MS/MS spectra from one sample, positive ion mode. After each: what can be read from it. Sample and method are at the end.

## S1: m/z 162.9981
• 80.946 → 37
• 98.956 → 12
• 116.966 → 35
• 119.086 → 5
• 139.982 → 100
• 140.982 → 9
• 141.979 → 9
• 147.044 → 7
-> Likely inorganic or metal-containing ion. Confidence 0.80. Retention 3.0 min.

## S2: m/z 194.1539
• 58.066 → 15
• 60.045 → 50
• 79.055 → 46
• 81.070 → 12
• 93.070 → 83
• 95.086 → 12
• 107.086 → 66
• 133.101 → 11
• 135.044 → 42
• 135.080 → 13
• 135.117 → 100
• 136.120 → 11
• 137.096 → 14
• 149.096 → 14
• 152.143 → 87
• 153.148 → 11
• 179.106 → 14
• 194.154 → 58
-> Ion C12H20NO+, likely [M+H]+ of C12H19NO; structure open. Confidence 0.79. Retention 3.0 min.
Peak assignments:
58.066 = C3H8N+
60.045 = C2H6NO+
79.055 = C6H7+
81.070 = C6H9+
93.070 = C7H9+
95.086 = C7H11+ (loss of C5H9NO)
107.086 = C8H11+ (loss of C4H9NO)
135.080 = C9H11O+ (loss of C3H9N)
137.096 = C9H13O+ (loss of C3H7N)
152.143 = C10H18N+ (loss of C2H2O)
194.154 = C12H20NO+ (precursor)

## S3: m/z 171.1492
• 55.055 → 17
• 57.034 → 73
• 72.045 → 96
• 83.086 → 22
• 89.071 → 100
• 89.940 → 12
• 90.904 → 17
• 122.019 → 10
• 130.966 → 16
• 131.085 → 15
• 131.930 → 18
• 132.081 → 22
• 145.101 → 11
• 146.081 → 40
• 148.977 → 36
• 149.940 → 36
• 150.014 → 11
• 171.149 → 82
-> Ion C9H19N2O+, likely [M+H]+ of C9H18N2O; structure open. Confidence 0.81. Retention 3.1 min.
Peak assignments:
55.055 = C4H7+
57.034 = C3H5O+
72.045 = C3H6NO+ (loss of C6H13N)
83.086 = C6H11+ (loss of C3H8N2O)
89.071 = C3H9N2O+ (loss of C6H10)
171.149 = C9H19N2O+ (precursor)

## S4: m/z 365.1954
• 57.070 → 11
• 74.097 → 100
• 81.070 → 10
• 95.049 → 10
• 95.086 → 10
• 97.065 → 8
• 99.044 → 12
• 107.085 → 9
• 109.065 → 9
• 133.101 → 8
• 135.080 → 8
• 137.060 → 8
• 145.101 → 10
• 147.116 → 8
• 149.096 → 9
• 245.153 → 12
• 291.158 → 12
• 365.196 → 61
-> The ion is C20H29O6+. Retention 3.1 min.

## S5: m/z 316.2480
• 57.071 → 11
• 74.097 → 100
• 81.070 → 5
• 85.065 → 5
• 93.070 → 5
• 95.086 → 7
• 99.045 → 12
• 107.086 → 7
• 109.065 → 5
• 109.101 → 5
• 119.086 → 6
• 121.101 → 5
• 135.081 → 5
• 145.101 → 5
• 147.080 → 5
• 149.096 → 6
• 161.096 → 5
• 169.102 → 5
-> Ion formula probably C17H34NO4+. Confidence 0.64. Retention 3.1 min.
Peak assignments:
57.071 = C4H9+
81.070 = C6H9+
85.065 = C5H9O+
93.070 = C7H9+
95.086 = C7H11+
99.045 = C5H7O2+
107.086 = C8H11+
109.065 = C7H9O+
109.101 = C8H13+
119.086 = C9H11+
135.081 = C9H11O+
161.096 = C11H13O+
169.102 = C13H13+

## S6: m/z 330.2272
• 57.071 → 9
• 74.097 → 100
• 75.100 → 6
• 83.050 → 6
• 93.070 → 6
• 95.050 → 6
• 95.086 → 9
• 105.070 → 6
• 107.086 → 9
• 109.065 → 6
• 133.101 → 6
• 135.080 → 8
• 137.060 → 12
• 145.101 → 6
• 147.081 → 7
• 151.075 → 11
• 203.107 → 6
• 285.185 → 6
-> Ion formula probably C17H32NO5+. Confidence 0.86. Retention 3.1 min.
Peak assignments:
57.071 = C4H9+
83.050 = C5H7O+
93.070 = C7H9+
95.050 = C6H7O+
95.086 = C7H11+
105.070 = C8H9+
107.086 = C8H11+
109.065 = C7H9O+
135.080 = C9H11O+
137.060 = C8H9O2+
151.075 = C9H11O2+

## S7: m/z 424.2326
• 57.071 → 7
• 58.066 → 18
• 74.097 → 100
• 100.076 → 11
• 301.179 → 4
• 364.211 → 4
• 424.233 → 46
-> Ion formula probably C22H34NO7+. A better scan would help confirm this. Confidence 0.75. Retention 3.1 min.
Peak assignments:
57.071 = C4H9+
58.066 = C3H8N+
74.097 = C4H12N+
100.076 = C5H10NO+
364.211 = C20H30NO5+ (loss of C2H4O2)
424.233 = C22H34NO7+ (precursor)

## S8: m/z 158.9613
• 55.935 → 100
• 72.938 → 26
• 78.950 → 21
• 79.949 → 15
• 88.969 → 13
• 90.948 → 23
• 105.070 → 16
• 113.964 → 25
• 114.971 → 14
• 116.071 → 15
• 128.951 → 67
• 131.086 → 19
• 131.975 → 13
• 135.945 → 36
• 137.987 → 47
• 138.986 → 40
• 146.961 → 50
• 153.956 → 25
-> Likely inorganic or metal-containing ion. Confidence 0.80. Retention 3.1 min.

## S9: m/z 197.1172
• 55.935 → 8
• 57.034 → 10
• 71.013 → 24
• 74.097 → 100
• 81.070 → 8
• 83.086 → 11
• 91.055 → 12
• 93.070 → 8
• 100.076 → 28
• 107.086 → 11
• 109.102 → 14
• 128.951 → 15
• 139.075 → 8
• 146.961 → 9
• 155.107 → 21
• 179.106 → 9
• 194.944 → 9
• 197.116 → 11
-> The ion is C11H17O3+. Much of the strong signal is not assigned to this ion. Retention 3.1 min.

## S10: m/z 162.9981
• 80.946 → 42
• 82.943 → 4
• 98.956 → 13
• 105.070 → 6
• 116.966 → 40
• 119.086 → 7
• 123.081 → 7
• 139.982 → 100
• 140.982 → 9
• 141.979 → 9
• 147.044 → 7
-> Likely inorganic or metal-containing ion. Confidence 0.80. Retention 3.1 min.

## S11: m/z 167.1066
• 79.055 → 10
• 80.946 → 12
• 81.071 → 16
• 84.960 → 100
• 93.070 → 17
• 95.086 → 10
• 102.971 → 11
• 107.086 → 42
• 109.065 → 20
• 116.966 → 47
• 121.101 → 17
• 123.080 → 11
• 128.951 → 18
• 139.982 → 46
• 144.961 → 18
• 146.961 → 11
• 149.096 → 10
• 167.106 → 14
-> Ion C10H15O2+, likely [M+H]+ of C10H14O2; structure open. Much of the strong signal is not assigned to this ion. Retention 3.1 min.

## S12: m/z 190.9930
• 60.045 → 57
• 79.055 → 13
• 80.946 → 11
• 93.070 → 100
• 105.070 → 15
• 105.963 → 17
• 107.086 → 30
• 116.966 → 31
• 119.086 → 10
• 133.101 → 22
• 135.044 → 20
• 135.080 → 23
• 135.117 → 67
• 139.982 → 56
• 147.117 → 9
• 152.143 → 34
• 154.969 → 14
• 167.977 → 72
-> Likely inorganic or metal-containing ion. A better scan would help confirm this. Confidence 0.78. Retention 3.2 min.

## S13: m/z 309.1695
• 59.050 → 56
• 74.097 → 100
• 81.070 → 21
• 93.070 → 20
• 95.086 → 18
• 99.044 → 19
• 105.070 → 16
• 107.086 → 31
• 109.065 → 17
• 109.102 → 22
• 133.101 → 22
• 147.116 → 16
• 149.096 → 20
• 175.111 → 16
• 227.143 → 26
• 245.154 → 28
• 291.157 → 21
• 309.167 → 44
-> Ion C17H25O5+, likely [M+H]+ of C17H24O5; structure open. Confidence 0.81. Retention 3.2 min.
Peak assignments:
59.050 = C3H7O+
81.070 = C6H9+
93.070 = C7H9+
95.086 = C7H11+
99.044 = C5H7O2+
105.070 = C8H9+
107.086 = C8H11+
109.065 = C7H9O+
109.102 = C8H13+
175.111 = C12H15O+
227.143 = C16H19O+ (loss of CH6O4)
245.154 = C16H21O2+ (loss of CH2O2 + H2O)
309.167 = C17H25O5+ (precursor)

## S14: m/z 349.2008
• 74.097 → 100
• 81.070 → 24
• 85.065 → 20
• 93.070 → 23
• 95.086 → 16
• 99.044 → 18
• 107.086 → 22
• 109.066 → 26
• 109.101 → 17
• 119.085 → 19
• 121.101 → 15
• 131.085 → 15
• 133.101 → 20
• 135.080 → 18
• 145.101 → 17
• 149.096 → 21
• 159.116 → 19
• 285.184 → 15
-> Ion C20H29O5+, likely [M+H]+ of C20H28O5; structure open. Confidence 0.92. Retention 3.2 min.
Peak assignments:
81.070 = C6H9+
85.065 = C5H9O+
93.070 = C7H9+
95.086 = C7H11+
99.044 = C5H7O2+
107.086 = C8H11+
109.066 = C7H9O+
109.101 = C8H13+
119.085 = C9H11+
135.080 = C9H11O+

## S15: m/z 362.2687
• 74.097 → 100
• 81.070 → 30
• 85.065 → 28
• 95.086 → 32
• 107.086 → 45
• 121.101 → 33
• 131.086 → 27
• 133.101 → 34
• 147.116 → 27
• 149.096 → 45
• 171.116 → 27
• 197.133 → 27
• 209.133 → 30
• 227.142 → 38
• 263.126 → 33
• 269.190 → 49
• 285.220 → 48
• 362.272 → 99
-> Small ions: 107.086 C8H11+, 95.086 C7H11+, 85.065 C5H9O+, 81.070 C6H9+, 74.097 C4H12N+. Retention 3.2 min.

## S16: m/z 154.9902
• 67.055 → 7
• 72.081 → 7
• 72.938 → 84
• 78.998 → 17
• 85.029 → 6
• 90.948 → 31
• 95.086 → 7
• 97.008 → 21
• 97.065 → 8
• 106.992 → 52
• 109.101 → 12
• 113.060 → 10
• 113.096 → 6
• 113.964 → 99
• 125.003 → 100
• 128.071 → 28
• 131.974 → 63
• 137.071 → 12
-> Likely iron adduct ion: FeC4H7N2O+. Confidence 0.90. Retention 3.2 min.

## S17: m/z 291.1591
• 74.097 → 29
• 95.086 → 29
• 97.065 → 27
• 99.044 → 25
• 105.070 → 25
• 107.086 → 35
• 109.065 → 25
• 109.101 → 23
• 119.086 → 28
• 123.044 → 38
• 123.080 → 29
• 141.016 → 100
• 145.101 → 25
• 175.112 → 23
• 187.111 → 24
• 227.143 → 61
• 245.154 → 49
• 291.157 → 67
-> Neutral losses: CH2O2 to 245.154, CH2O2 + H2O to 227.143. Small ions: 123.080 C8H11O+, 123.044 C7H7O2+, 119.086 C9H11+, 109.101 C8H13+, 109.065 C7H9O+, 107.086 C8H11+, 105.070 C8H9+, 99.044 C5H7O2+, 97.065 C6H9O+, 95.086 C7H11+, 74.097 C4H12N+. Retention 3.2 min.

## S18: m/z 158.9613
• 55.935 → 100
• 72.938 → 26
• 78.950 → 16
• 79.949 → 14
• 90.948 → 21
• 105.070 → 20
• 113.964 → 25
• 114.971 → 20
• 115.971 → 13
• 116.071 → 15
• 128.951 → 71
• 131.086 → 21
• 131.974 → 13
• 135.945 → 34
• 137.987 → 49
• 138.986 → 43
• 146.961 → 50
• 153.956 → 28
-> Likely inorganic or metal-containing ion. Confidence 0.80. Retention 3.2 min.

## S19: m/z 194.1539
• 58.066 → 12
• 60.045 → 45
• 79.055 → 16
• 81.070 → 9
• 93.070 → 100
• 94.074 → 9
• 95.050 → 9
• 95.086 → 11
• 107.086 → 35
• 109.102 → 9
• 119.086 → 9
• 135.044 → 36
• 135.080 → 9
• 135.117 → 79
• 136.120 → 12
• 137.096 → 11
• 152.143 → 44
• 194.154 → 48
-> Ion C12H20NO+, likely [M+H]+ of C12H19NO; structure open. Confidence 0.79. Retention 3.2 min.
Peak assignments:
58.066 = C3H8N+
60.045 = C2H6NO+
79.055 = C6H7+
81.070 = C6H9+
93.070 = C7H9+
95.050 = C6H7O+ (loss of C6H13N)
95.086 = C7H11+ (loss of C5H9NO)
107.086 = C8H11+ (loss of C4H9NO)
109.102 = C8H13+ (loss of C4H7NO)
119.086 = C9H11+ (loss of C3H9NO)
135.080 = C9H11O+ (loss of C3H9N)
137.096 = C9H13O+ (loss of C3H7N)
152.143 = C10H18N+ (loss of C2H2O)
194.154 = C12H20NO+ (precursor)

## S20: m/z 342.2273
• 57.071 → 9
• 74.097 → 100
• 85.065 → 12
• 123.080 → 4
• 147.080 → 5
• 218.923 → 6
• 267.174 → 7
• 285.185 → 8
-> Ion formula probably C18H32NO5+. Confidence 0.79. Retention 3.2 min.
Peak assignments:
57.071 = C4H9+
85.065 = C5H9O+
123.080 = C8H11O+

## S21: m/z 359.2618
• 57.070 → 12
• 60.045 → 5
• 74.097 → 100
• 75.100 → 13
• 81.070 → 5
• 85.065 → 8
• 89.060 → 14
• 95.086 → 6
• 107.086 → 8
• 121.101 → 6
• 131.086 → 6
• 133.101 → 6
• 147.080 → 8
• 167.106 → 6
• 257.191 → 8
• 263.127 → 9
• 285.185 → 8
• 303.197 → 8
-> Ion formula probably C19H36NO5+. The selected precursor is its M+1 isotope peak. Confidence 0.57. Retention 3.2 min.

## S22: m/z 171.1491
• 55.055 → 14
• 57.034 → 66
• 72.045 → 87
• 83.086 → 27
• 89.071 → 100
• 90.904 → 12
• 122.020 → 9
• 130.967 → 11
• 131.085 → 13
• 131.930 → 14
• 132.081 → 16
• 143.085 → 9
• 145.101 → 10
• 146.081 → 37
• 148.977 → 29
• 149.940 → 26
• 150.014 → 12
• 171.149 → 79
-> Ion C9H19N2O+, likely [M+H]+ of C9H18N2O; structure open. Confidence 0.81. Retention 3.2 min.
Peak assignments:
55.055 = C4H7+
57.034 = C3H5O+
72.045 = C3H6NO+ (loss of C6H13N)
83.086 = C6H11+ (loss of C3H8N2O)
89.071 = C3H9N2O+ (loss of C6H10)
171.149 = C9H19N2O+ (precursor)

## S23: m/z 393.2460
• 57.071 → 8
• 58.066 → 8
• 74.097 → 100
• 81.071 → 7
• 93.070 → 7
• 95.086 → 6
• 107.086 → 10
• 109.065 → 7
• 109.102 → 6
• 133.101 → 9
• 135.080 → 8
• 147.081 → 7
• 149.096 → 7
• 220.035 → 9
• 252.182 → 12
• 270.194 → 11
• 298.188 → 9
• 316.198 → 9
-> The ion is C22H34NO5+. The selected precursor is its M+1 isotope peak. Confidence 0.96. Retention 3.3 min.

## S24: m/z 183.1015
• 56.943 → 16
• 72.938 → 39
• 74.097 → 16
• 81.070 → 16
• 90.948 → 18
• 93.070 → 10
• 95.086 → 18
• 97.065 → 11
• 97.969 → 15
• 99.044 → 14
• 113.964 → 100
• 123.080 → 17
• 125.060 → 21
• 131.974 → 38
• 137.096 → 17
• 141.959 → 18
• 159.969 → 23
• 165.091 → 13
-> Ion formula probably C10H15O3+. Much of the strong signal is not assigned to this ion. Retention 3.3 min.

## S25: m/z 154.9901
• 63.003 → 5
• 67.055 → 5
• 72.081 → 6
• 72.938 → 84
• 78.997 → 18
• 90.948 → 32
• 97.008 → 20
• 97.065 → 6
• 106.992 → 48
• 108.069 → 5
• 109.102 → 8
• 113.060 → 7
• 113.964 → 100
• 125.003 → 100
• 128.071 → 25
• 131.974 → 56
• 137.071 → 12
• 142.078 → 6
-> Likely iron adduct ion: FeC4H7N2O+. Confidence 0.90. Retention 3.3 min.

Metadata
Source given for the study: environmental samples
Instrument: Q Exactive HF
Preparation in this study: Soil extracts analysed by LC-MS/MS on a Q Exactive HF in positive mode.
Material: forest soil
Method: positive mode LC-MS/MS, Q Exactive HF
Setting: forest
Title: Tuebingen Forest Soil Meta-Metabolome
Accession: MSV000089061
